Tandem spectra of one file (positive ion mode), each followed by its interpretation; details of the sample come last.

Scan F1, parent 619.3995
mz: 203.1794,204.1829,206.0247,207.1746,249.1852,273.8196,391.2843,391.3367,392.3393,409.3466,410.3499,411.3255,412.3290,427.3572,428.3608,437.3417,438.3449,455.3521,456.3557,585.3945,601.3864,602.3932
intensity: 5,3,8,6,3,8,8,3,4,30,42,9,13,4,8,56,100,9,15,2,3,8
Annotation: Main product ions: 455.3521 C30H47O3+, 437.3417 C30H45O2+, 409.3466 C29H45O+. Likely formula C39H54O6 ([M+H]+, ion C39H55O6+). It comes off at 1601 s.

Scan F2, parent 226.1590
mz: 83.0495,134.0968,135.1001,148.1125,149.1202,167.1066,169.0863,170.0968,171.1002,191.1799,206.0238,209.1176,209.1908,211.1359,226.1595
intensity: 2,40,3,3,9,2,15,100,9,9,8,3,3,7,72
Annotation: Ion formula C16H20N+; adduct and structure open. This scan alone may not settle the call. Estimated probability 0.98. It comes off at 1586 s.

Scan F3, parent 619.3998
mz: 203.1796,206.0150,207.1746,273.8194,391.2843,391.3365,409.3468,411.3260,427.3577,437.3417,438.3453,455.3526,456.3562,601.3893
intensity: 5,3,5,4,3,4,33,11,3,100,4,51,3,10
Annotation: [M+H]+ of C39H54O6; a weak lead is 3-O-cis-Coumaroylmaslinic acid, CC1(C)CCC2(C(=O)O)CCC3(C)C(=CCC4C5(C)CC(O)C(OC(=O)C=Cc6ccc(O)cc6)C(C)(C)C5CCC43C)C2C1 or something close to it. Estimated probability 0.51. It comes off at 1576 s.
Candidates for C39H54O6 [M+H]+, with the chance of each: CC1CCC2(C(=O)O)CCC3(C)C(=CCC4C5(C)CC(O)C(OC(=O)C=Cc6ccc(O)cc6)C(C)(C)C5CCC43C)C2C1C: 0.16; 3-O-cis-Coumaroylmaslinic acid, CC1(C)CCC2(C(=O)O)CCC3(C)C(=CCC4C5(C)CC(O)C(OC(=O)C=Cc6ccc(O)cc6)C(C)(C)C5CCC43C)C2C1: 0.10; coumaroylhederagenin, CC1(C)CCC2(C(=O)O)CCC3(C)C(=CCC4C5(C)CCC(O)C(C)(COC(=O)C=Cc6ccc(O)cc6)C5CCC43C)C2C1: 0.05; other: 0.69

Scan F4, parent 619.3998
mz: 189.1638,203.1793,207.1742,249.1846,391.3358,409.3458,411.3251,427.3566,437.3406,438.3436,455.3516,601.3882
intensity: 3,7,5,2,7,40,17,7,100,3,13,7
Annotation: [M+H]+ of C39H54O6; a weak lead is 3-O-cis-Coumaroylmaslinic acid, CC1(C)CCC2(C(=O)O)CCC3(C)C(=CCC4C5(C)CC(O)C(OC(=O)C=Cc6ccc(O)cc6)C(C)(C)C5CCC43C)C2C1 or something close to it. Estimated probability 0.51. It comes off at 1604 s.
Candidates for C39H54O6 [M+H]+, with the chance of each: CC1CCC2(C(=O)O)CCC3(C)C(=CCC4C5(C)CC(O)C(OC(=O)C=Cc6ccc(O)cc6)C(C)(C)C5CCC43C)C2C1C: 0.16; 3-O-cis-Coumaroylmaslinic acid, CC1(C)CCC2(C(=O)O)CCC3(C)C(=CCC4C5(C)CC(O)C(OC(=O)C=Cc6ccc(O)cc6)C(C)(C)C5CCC43C)C2C1: 0.10; coumaroylhederagenin, CC1(C)CCC2(C(=O)O)CCC3(C)C(=CCC4C5(C)CCC(O)C(C)(COC(=O)C=Cc6ccc(O)cc6)C5CCC43C)C2C1: 0.05; other: 0.69

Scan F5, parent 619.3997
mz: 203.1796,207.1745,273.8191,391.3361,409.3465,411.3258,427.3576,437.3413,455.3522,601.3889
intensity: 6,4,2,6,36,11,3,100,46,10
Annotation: Peaks explained: 455.3522 C30H47O3+, 437.3413 C30H45O2+, 411.3258 C28H43O2+, 409.3465 C29H45O+. [M+H]+ of C39H54O6; a weak lead is 3-O-cis-Coumaroylmaslinic acid, CC1(C)CCC2(C(=O)O)CCC3(C)C(=CCC4C5(C)CC(O)C(OC(=O)C=Cc6ccc(O)cc6)C(C)(C)C5CCC43C)C2C1 or something close to it. Likely class: Prenol lipids. Estimated probability 0.51. It comes off at 1569 s.
Candidates for C39H54O6 [M+H]+, with the chance of each: CC1CCC2(C(=O)O)CCC3(C)C(=CCC4C5(C)CC(O)C(OC(=O)C=Cc6ccc(O)cc6)C(C)(C)C5CCC43C)C2C1C: 0.16; 3-O-cis-Coumaroylmaslinic acid, CC1(C)CCC2(C(=O)O)CCC3(C)C(=CCC4C5(C)CC(O)C(OC(=O)C=Cc6ccc(O)cc6)C(C)(C)C5CCC43C)C2C1: 0.10; coumaroylhederagenin, CC1(C)CCC2(C(=O)O)CCC3(C)C(=CCC4C5(C)CCC(O)C(C)(COC(=O)C=Cc6ccc(O)cc6)C5CCC43C)C2C1: 0.05; other: 0.69

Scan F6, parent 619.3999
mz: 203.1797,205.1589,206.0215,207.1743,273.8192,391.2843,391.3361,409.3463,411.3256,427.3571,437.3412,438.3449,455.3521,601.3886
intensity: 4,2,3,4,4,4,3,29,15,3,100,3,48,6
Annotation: [M+H]+ of C39H54O6; a weak lead is 3-O-cis-Coumaroylmaslinic acid, CC1(C)CCC2(C(=O)O)CCC3(C)C(=CCC4C5(C)CC(O)C(OC(=O)C=Cc6ccc(O)cc6)C(C)(C)C5CCC43C)C2C1 or something close to it. Estimated probability 0.51. It comes off at 1581 s.
Candidates for C39H54O6 [M+H]+, with the chance of each: CC1CCC2(C(=O)O)CCC3(C)C(=CCC4C5(C)CC(O)C(OC(=O)C=Cc6ccc(O)cc6)C(C)(C)C5CCC43C)C2C1C: 0.16; 3-O-cis-Coumaroylmaslinic acid, CC1(C)CCC2(C(=O)O)CCC3(C)C(=CCC4C5(C)CC(O)C(OC(=O)C=Cc6ccc(O)cc6)C(C)(C)C5CCC43C)C2C1: 0.10; coumaroylhederagenin, CC1(C)CCC2(C(=O)O)CCC3(C)C(=CCC4C5(C)CCC(O)C(C)(COC(=O)C=Cc6ccc(O)cc6)C5CCC43C)C2C1: 0.05; other: 0.69

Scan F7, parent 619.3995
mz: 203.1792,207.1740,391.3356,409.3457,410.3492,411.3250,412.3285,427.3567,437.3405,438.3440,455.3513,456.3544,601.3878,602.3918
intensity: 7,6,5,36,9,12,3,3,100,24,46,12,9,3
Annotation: Assigned ions: 455.3513 C30H47O3+, 437.3405 C30H45O2+, 409.3457 C29H45O+. [M+H]+ of C39H54O6; a weak lead is 3-O-cis-Coumaroylmaslinic acid, CC1(C)CCC2(C(=O)O)CCC3(C)C(=CCC4C5(C)CC(O)C(OC(=O)C=Cc6ccc(O)cc6)C(C)(C)C5CCC43C)C2C1 or something close to it. Estimated probability 0.51. It comes off at 1566 s.
Candidates for C39H54O6 [M+H]+, with the chance of each: CC1CCC2(C(=O)O)CCC3(C)C(=CCC4C5(C)CC(O)C(OC(=O)C=Cc6ccc(O)cc6)C(C)(C)C5CCC43C)C2C1C: 0.16; 3-O-cis-Coumaroylmaslinic acid, CC1(C)CCC2(C(=O)O)CCC3(C)C(=CCC4C5(C)CC(O)C(OC(=O)C=Cc6ccc(O)cc6)C(C)(C)C5CCC43C)C2C1: 0.10; coumaroylhederagenin, CC1(C)CCC2(C(=O)O)CCC3(C)C(=CCC4C5(C)CCC(O)C(C)(COC(=O)C=Cc6ccc(O)cc6)C5CCC43C)C2C1: 0.05; other: 0.69

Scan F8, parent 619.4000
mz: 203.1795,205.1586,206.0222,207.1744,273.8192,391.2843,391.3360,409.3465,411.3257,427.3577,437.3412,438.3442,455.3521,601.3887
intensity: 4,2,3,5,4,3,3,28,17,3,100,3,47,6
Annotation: [M+H]+ of C39H54O6; a weak lead is 3-O-cis-Coumaroylmaslinic acid, CC1(C)CCC2(C(=O)O)CCC3(C)C(=CCC4C5(C)CC(O)C(OC(=O)C=Cc6ccc(O)cc6)C(C)(C)C5CCC43C)C2C1 or something close to it. Estimated probability 0.51. It comes off at 1584 s.
Candidates for C39H54O6 [M+H]+, with the chance of each: CC1CCC2(C(=O)O)CCC3(C)C(=CCC4C5(C)CC(O)C(OC(=O)C=Cc6ccc(O)cc6)C(C)(C)C5CCC43C)C2C1C: 0.16; 3-O-cis-Coumaroylmaslinic acid, CC1(C)CCC2(C(=O)O)CCC3(C)C(=CCC4C5(C)CC(O)C(OC(=O)C=Cc6ccc(O)cc6)C(C)(C)C5CCC43C)C2C1: 0.10; coumaroylhederagenin, CC1(C)CCC2(C(=O)O)CCC3(C)C(=CCC4C5(C)CCC(O)C(C)(COC(=O)C=Cc6ccc(O)cc6)C5CCC43C)C2C1: 0.05; other: 0.69

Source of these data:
Listed for the study as a whole: microalgae, Cladophora, Ascophyllum nodosum, Saccorhiza polyschides
Mass spectrometer: LTQ Orbitrap
Strain: CCAP 927-1
Material: microalgal culture extract
Extract: ethyl acetate
Dataset: Exploring the Chemical Space of Seaweeds and Microalgae Using Comparative Metabolomics
Accession: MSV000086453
